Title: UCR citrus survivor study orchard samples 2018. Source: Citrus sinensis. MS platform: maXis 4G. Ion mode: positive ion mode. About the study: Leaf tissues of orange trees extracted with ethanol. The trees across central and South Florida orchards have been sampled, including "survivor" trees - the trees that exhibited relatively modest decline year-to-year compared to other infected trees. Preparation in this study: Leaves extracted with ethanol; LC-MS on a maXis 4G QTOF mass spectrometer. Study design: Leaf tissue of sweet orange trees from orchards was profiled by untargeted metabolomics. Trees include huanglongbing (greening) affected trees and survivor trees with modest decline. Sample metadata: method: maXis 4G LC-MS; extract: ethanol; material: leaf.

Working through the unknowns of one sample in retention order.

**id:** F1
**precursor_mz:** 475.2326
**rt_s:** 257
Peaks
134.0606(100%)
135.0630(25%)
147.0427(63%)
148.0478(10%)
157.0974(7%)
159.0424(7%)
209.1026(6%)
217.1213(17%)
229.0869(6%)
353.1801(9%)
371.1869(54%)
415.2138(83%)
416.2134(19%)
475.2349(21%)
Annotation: Tentative composition C26H35O8+. A better scan would help confirm this.

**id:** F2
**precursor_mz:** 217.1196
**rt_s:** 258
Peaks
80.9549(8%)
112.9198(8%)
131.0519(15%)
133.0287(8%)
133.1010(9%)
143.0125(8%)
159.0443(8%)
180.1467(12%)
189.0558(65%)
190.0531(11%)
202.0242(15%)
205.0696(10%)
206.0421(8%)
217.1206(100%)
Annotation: By mass alone: 133.1010 C10H13+.

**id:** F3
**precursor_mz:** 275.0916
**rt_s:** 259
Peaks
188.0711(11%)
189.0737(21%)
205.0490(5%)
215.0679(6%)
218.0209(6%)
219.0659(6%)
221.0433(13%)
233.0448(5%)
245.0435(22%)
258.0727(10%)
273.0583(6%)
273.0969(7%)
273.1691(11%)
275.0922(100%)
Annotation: Ion formula C15H15O5+; adduct and structure open. A better scan would help confirm this.
